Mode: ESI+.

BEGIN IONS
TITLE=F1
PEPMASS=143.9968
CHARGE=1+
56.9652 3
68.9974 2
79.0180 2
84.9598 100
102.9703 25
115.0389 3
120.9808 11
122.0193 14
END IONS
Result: Reads as inorganic or metal-containing ion. Estimated probability 0.80. RT = 1.3 min

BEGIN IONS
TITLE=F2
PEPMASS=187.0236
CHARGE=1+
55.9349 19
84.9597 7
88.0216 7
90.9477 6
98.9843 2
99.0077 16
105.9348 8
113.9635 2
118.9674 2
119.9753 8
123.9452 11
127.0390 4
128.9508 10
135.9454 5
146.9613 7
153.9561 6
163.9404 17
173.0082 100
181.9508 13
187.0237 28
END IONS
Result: C7H7O6+; most likely C7H6O6 as [M+H]+. No structure assigned. Estimated probability 0.82. RT = 1.1 min.
Peak formulas, by exact mass: m/z 187.0237 C7H7O6+ (precursor); m/z 173.0082 C6H5O6+ (loss of CH2); m/z 99.0077 C4H3O3+ (loss of C3H4O3)

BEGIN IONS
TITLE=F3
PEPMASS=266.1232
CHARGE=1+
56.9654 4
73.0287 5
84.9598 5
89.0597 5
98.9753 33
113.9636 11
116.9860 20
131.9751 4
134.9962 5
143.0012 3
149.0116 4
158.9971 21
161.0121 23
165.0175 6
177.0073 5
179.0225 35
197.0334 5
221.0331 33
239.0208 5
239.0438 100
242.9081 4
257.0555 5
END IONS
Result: Low-mass fragments fit 89.0597 C4H9O2+, 73.0287 C3H5O2+. RT = 1.2 min

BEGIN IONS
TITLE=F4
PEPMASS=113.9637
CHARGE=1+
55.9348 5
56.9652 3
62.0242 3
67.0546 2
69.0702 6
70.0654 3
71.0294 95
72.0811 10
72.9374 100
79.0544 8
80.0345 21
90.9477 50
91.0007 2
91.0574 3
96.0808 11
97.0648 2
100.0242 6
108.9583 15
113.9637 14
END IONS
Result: Probably not a sample metabolite as such: iron adduct ion, FeC2H4NO+. Estimated probability 0.97. RT = 1.2 min

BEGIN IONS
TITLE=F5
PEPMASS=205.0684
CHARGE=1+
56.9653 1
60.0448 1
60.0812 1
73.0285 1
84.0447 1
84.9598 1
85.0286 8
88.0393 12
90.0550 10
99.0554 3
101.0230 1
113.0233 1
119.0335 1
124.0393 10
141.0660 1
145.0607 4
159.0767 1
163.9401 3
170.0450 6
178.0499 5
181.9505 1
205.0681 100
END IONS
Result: Tentative composition C6H14NaO6+. A better scan would help confirm this. RT = 1.1 min

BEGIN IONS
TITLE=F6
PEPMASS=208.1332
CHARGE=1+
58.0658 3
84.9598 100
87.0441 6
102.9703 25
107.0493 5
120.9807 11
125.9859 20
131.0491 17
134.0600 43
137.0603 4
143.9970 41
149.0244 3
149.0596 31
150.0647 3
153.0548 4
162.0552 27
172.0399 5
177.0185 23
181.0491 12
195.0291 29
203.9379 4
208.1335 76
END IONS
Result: Composition C12H18NO2+; not identified further. Another ion of the same compound would help confirm this. Much of the strong signal is not assigned to this ion. RT = 1.2 min

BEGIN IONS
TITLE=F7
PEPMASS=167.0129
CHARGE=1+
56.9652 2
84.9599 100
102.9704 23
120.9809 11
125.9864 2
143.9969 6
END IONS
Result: Reads as inorganic or metal-containing ion. Estimated probability 0.80. RT = 1.3 min

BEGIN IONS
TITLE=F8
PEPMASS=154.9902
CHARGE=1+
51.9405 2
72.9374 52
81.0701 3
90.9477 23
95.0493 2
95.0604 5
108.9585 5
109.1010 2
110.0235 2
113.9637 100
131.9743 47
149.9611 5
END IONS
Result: Reads as inorganic or metal-containing ion. Estimated probability 0.80. RT = 1.2 min

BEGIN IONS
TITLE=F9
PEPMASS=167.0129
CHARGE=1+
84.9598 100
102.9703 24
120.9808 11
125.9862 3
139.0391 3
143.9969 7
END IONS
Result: Reads as inorganic or metal-containing ion. Estimated probability 0.80. RT = 1.1 min

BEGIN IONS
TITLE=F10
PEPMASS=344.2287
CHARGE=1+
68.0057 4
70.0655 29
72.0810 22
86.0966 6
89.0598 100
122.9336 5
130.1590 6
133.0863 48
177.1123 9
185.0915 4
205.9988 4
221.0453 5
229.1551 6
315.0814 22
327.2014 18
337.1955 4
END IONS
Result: Tentative composition C14H34NO8+. Estimated probability 0.57. RT = 1.3 min.
Peak formulas, by exact mass: m/z 327.2014 C14H31O8+ (loss of NH3); m/z 177.1123 C8H17O4+; m/z 133.0863 C6H13O3+; m/z 89.0598 C4H9O2+

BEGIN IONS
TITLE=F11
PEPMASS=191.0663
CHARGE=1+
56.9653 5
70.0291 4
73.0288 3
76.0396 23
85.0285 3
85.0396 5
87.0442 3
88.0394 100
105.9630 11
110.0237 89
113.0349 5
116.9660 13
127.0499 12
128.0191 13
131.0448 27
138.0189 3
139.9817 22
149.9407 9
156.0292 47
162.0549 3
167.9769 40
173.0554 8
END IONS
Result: Tentatively NC(CC(=O)O)C(=O)NCC(=O)O or a related isomer (C6H10N2O5, [M+H]+). Class: Carboxylic acids and derivatives. Estimated probability 0.67. RT = 1.1 min.
Peak formulas, by exact mass: m/z 173.0554 C6H9N2O4+ (loss of H2O); m/z 156.0292 C6H6NO4+ (loss of H2O + NH3); m/z 131.0448 C4H7N2O3+ (loss of C2H4O2); m/z 127.0499 C5H7N2O2+ (loss of CH2O2 + H2O); m/z 113.0349 C4H5N2O2+ (loss of C2H6O3); m/z 110.0237 C5H4NO2+ (loss of CH7NO3); m/z 88.0394 C3H6NO2+; m/z 85.0396 C3H5N2O+; m/z 76.0396 C2H6NO2+; m/z 70.0291 C3H4NO+
Ranked candidates for C6H10N2O5 [M+H]+: NC(CC(=O)O)C(=O)NCC(=O)O, p=67%; none of these, p=33%

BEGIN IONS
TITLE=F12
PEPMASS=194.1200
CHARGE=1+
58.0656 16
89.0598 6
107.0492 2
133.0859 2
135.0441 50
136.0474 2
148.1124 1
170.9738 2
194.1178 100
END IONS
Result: C11H16NO2+; most likely C11H15NO2 as [M+H]+. No structure assigned. Estimated probability 0.84. RT = 1.4 min.
Peak formulas, by exact mass: m/z 194.1178 C11H16NO2+ (precursor); m/z 135.0441 C8H7O2+ (loss of C3H9N); m/z 58.0656 C3H8N+
Ranked candidates for C11H15NO2 [M+H]+: Butyl 4-aminobenzoate, CCCCOC(=O)c1ccc(N)cc1, p=20%; pentyl pyridine-4-carboxylate, CCCCCOC(=O)c1ccncc1, p=4%; none of these, p=76%

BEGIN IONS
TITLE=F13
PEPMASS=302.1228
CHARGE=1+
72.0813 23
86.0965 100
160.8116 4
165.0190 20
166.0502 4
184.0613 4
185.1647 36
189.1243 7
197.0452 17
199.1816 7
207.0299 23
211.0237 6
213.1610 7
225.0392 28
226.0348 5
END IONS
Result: Tentative composition C13H20NO7+. Another ion of the same compound would help confirm this. Estimated probability 0.56. RT = 1.2 min.
Peak formulas, by exact mass: m/z 225.0392 C10H9O6+ (loss of C3H11NO); m/z 207.0299 C10H7O5+ (loss of C3H13NO2); m/z 197.0452 C9H9O5+; m/z 184.0613 C8H10NO4+; m/z 166.0502 C8H8NO3+; m/z 165.0190 C8H5O4+; m/z 86.0965 C5H12N+; m/z 72.0813 C4H10N+

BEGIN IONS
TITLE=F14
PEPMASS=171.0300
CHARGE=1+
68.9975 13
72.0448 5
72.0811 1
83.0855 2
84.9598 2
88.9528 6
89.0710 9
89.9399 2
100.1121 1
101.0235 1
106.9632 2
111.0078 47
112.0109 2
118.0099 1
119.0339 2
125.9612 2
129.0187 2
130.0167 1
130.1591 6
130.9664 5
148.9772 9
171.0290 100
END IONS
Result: Low-mass fragments fit 111.0078 C5H3O3+. RT = 1.4 min

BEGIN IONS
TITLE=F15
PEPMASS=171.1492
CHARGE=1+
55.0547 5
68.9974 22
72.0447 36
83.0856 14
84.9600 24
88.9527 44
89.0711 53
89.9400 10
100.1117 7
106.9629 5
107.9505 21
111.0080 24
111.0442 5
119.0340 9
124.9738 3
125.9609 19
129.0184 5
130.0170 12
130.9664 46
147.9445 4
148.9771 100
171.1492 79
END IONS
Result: Tentative composition C9H19N2O+. Much of the strong signal is not assigned to this ion. RT = 1.2 min

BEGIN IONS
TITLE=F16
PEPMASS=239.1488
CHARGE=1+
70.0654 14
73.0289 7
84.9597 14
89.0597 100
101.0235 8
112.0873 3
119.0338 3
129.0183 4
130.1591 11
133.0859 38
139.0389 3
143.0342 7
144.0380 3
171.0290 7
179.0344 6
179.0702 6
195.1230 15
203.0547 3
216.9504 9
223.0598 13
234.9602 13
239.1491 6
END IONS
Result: Low-mass fragments fit 89.0597 C4H9O2+, 70.0654 C4H8N+. Commonly read as 89.0597 (polyethylene glycol unit), though other structures fit. RT = 1.3 min

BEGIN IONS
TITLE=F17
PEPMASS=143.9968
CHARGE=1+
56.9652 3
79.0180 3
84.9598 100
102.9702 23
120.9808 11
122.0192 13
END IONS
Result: Reads as inorganic or metal-containing ion. Estimated probability 0.80. RT = 1.1 min

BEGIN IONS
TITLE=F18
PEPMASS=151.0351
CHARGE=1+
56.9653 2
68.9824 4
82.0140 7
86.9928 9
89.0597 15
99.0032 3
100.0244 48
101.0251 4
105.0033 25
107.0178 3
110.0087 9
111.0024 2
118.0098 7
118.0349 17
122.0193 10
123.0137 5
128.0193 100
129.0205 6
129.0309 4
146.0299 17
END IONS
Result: Probably not a sample metabolite as such: magnesium adduct ion, MgC5H7N2O2+. A better scan would help confirm this. Estimated probability 0.77. RT = 1.3 min

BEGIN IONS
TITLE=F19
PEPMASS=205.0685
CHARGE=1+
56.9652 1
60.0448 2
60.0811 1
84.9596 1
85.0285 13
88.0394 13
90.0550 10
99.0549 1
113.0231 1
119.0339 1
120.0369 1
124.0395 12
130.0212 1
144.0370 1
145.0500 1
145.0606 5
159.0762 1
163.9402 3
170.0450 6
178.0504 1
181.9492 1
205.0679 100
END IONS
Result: Tentative composition C6H14NaO6+. A better scan would help confirm this. RT = 1.3 min

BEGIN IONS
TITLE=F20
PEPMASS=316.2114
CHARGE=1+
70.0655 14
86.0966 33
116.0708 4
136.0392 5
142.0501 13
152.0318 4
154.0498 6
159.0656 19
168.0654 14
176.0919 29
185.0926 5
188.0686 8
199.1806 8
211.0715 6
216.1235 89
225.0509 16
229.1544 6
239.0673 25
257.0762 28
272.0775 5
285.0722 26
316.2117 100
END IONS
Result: C16H30NO5+; most likely C16H29NO5 as [M+H]+. No structure assigned. Estimated probability 0.75. RT = 1.3 min.
Peak formulas, by exact mass: m/z 316.2117 C16H30NO5+ (precursor); m/z 216.1235 C10H18NO4+; m/z 176.0919 C7H14NO4+; m/z 168.0654 C8H10NO3+; m/z 159.0656 C7H11O4+; m/z 154.0498 C7H8NO3+; m/z 142.0501 C6H8NO3+; m/z 136.0392 C7H6NO2+; m/z 116.0708 C5H10NO2+; m/z 86.0966 C5H12N+; m/z 70.0655 C4H8N+
Ranked candidates for C16H29NO5 [M+H]+: COC(=O)CCC(=O)OCCN1C(C)(C)CC(O)CC1(C)C, p=38%; C=C(CC(=O)OC)OOCCN1C(C)(C)CC(O)CC1(C)C, p=16%; none of these, p=46%

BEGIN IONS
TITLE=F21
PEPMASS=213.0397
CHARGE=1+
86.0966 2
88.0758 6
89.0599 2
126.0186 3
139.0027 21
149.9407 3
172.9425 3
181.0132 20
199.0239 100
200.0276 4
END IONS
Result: Tentative formulas, best first: C9H9O6+, score 0.64. Top candidate: [M+H]+ of C9H8O6. If C9H9O6+: fragment formulas: 199.0239 C8H7O6+, 181.0132 C8H5O5+. Neutral losses: CH4O to 181.0132. RT = 1.4 min

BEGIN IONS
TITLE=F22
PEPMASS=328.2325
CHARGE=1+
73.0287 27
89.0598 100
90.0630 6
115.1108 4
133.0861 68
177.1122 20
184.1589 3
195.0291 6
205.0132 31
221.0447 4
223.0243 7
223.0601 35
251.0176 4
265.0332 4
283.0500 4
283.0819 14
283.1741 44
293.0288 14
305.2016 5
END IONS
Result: C14H34NO7+; most likely C14H30O7 as [M+NH4]+. No structure assigned. Class: Organooxygen compounds. A better scan would help confirm this. Estimated probability 0.83. RT = 1.3 min.
Peak formulas, by exact mass: m/z 283.1741 C12H27O7+ (loss of C2H7N); m/z 177.1122 C8H17O4+; m/z 133.0861 C6H13O3+; m/z 115.1108 C7H15O+; m/z 89.0598 C4H9O2+; m/z 73.0287 C3H5O2+
Ranked candidates for C14H30O7 [M+NH4]+: CCOCCOCCOCCOCCOCCOCCO, p=31%; CCC(O)COCCOCCOCCOCCOCCO, p=3%; none of these, p=66%

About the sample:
Source given for the study: environmental samples
MS platform: Q Exactive
Preparation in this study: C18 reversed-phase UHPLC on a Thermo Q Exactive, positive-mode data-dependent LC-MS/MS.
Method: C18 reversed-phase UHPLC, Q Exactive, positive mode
Project: EMP 500 Metabolomics
